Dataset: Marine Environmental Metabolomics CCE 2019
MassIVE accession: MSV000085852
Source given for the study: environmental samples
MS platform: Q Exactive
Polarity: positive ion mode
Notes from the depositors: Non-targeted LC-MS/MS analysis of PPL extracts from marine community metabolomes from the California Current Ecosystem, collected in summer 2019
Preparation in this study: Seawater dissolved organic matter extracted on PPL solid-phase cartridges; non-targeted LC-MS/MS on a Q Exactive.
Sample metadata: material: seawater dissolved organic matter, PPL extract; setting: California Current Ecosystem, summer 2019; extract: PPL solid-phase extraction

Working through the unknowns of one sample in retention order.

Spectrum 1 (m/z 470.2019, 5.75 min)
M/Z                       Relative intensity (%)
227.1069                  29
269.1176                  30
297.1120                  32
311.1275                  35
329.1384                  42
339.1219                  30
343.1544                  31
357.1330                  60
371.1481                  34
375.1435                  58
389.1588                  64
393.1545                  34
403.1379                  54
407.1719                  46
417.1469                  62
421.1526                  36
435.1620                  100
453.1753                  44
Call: Likely formula C22H28O10 ([M+NH4]+, ion C22H32NO10+).
Peak assignments: 227.1069 C15H15O2+; 311.1275 C19H19O4+; 329.1384 C19H21O5+; 343.1544 C20H23O5+; 357.1330 C20H21O6+; 375.1435 C20H23O7+; 393.1545 C20H25O8+; 407.1719 C21H27O8+; 453.1753 C22H29O10+

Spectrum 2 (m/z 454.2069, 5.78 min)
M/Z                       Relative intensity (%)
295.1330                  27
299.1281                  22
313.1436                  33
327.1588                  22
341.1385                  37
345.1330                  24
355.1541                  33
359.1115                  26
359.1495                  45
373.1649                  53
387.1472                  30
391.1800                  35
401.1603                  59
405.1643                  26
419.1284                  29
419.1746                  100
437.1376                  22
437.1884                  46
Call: Likely formula C22H28O9 ([M+NH4]+, ion C22H32NO9+).

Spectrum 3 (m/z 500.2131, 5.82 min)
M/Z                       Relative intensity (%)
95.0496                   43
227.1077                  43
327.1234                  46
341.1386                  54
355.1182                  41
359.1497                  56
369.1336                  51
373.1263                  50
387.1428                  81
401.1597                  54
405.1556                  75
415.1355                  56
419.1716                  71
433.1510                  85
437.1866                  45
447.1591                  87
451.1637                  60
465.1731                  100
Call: Likely formula C23H30O11 ([M+NH4]+, ion C23H34NO11+).
Peak assignments: 95.0496 C6H7O+; 227.1077 C15H15O2+; 341.1386 C20H21O5+; 355.1182 C20H19O6+; 359.1497 C20H23O6+; 369.1336 C21H21O6+; 401.1597 C22H25O7+; 405.1556 C21H25O8+; 419.1716 C22H27O8+; 433.1510 C22H25O9+
